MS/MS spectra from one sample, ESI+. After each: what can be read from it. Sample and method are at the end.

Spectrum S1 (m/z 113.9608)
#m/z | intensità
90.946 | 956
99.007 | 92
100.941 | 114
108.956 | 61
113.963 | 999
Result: Reads as inorganic or metal-containing ion. Estimated probability 0.80. Retention 13.0 min.

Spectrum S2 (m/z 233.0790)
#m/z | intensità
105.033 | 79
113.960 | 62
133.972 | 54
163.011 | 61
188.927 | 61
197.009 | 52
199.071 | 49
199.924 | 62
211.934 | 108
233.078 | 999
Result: Tentative composition C11H14NaO4+. A better scan would help confirm this. Retention 11.9 min.

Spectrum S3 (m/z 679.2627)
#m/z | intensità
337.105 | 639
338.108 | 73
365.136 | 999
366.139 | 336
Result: Candidate ion formulas, none certain: C33H43O15+, score 0.12. Retention 12.8 min.

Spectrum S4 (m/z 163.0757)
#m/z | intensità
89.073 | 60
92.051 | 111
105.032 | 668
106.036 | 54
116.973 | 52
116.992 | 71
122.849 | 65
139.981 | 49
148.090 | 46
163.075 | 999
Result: Ion formula C10H11O2+; adduct and structure open. A better scan would help confirm this. Retention 11.8 min.

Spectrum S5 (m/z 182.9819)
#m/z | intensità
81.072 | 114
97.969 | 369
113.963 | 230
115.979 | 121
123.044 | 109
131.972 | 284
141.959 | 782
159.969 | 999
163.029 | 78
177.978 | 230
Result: Reads as inorganic or metal-containing ion. Estimated probability 0.80. Retention 11.9 min.

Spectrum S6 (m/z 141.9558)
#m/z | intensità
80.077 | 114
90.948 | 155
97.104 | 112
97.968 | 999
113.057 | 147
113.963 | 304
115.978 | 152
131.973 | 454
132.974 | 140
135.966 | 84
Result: Reads as inorganic or metal-containing ion. Estimated probability 0.80. Retention 12.1 min.

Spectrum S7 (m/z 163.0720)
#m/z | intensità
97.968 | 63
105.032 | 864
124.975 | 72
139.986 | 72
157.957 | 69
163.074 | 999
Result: Tentative composition C8H12NaO2+. A better scan would help confirm this. Retention 11.9 min.

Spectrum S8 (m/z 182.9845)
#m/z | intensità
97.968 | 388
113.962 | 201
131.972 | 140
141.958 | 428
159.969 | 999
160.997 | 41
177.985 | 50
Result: Reads as inorganic or metal-containing ion. Estimated probability 0.80. Retention 12.6 min.

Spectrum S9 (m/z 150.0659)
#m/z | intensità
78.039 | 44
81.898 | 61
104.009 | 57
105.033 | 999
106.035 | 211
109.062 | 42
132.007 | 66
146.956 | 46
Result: Ion formula C7H8N3O+; adduct and structure open. A better scan would help confirm this. Retention 11.8 min.

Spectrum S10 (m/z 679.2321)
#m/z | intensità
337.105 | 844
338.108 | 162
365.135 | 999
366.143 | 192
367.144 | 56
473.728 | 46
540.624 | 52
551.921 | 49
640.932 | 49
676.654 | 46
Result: Candidate ion formulas, none certain: C35H39N2O10S+, score 0.10. Retention 12.3 min.

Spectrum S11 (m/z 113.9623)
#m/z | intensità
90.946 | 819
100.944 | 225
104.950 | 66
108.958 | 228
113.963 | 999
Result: Reads as inorganic or metal-containing ion. A better scan would help confirm this. Estimated probability 0.55. Retention 12.8 min.

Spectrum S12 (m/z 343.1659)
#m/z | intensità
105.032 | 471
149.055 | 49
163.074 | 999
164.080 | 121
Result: C19H23N2O4+; most likely C19H22N2O4 as [M+H]+. No structure assigned. A better scan would help confirm this. Estimated probability 0.77. Retention 12.8 min.
Peaks:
  149.055 C4H9N2O4+
  163.074 C10H11O2+

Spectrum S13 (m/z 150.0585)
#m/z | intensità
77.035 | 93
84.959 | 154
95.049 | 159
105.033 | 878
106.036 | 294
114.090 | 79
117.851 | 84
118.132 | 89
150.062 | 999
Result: Tentative composition C5H12NO2S+. This spectrum alone may not be enough to confirm it. Retention 12.8 min.

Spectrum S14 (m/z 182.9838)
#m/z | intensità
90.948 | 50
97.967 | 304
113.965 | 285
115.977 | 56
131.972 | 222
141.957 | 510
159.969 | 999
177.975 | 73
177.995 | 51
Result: Reads as inorganic or metal-containing ion. Estimated probability 0.80. Retention 11.9 min.

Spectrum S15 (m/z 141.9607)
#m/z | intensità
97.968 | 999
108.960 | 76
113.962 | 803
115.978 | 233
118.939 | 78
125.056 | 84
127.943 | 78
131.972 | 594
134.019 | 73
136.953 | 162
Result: Reads as inorganic or metal-containing ion. Estimated probability 0.80. Retention 12.3 min.

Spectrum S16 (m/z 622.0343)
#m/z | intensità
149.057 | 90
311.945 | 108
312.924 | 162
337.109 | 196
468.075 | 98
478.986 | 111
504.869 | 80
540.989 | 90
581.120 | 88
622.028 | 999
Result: Reads as inorganic or metal-containing ion. Estimated probability 0.65. Retention 12.5 min.

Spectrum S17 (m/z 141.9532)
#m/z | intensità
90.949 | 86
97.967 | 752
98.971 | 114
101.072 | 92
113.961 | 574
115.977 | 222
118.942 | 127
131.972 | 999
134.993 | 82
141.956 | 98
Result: Reads as inorganic or metal-containing ion. Estimated probability 0.80. Retention 12.0 min.

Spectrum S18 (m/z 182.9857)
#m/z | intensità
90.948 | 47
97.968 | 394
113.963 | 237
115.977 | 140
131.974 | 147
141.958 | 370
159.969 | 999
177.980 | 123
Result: Reads as inorganic or metal-containing ion. Estimated probability 0.80. Retention 12.2 min.

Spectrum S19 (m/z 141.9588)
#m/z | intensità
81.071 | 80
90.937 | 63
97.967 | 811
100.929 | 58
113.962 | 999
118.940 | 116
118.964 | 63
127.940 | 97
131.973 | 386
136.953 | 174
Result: Reads as inorganic or metal-containing ion. Estimated probability 0.80. Retention 12.2 min.

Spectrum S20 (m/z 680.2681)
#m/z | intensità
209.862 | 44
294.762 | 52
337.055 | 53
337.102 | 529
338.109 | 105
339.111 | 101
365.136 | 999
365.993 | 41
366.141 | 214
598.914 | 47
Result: Candidate ion formulas, none certain: C29H47NO15P+, score 0.20. Retention 12.9 min.

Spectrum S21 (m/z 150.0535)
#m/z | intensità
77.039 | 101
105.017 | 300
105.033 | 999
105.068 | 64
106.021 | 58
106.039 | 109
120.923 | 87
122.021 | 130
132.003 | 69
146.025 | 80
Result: Losses from the precursor: C2H4 to 122.021, CH3NO to 105.033. Low-mass fragments fit 77.039 C6H5+. Retention 12.5 min.

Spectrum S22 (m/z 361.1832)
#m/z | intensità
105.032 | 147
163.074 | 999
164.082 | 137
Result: Tentatively Di(propylene glycol) dibenzoate, CC(COCC(C)OC(=O)c1ccccc1)OC(=O)c1ccccc1 or a related isomer (C20H22O5, [M+NH4]+). What was isolated is the M+1 isotope of that ion. Estimated probability 0.63. Retention 11.8 min.

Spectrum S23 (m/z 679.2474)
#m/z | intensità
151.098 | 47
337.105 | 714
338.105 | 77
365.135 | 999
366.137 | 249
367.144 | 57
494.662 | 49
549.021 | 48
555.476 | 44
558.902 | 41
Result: C35H35N8O5S+; most likely C35H34N8O5S as [M+H]+. No structure assigned. A better scan would help confirm this. Estimated probability 0.73. Retention 12.4 min.
Possible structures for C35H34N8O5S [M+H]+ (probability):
  [C-]#[N+]C(=Cc1cc2c(s1)-c1ccc(N(C)CCOC(=O)NCc3ccc(COc4nc(N)nc5nc[nH]c45)cc3)cc1C2(C)C)C(=O)OC, p=0.21
  COC(=O)C(C#N)=Cc1cc2c(s1)-c1ccc(N(C)CCOC(=O)NCc3ccc(COc4nc(N)nc5nc[nH]c45)cc3)cc1C2(C)C, p=0.09
  not listed, p=0.70
Peaks:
  151.098 C7H11N4+

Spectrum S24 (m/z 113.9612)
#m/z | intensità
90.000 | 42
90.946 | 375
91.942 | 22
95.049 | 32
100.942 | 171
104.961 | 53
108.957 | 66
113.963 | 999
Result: Reads as inorganic or metal-containing ion. Estimated probability 0.80. Retention 12.3 min.

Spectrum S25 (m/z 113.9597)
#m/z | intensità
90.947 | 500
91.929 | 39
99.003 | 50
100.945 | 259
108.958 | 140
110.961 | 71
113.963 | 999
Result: Reads as inorganic or metal-containing ion. Estimated probability 0.80. Retention 12.4 min.

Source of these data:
Organism or sample type: Homo sapiens
MS platform: maXis
This injection: material: feces
Dataset: Danone fermentation study
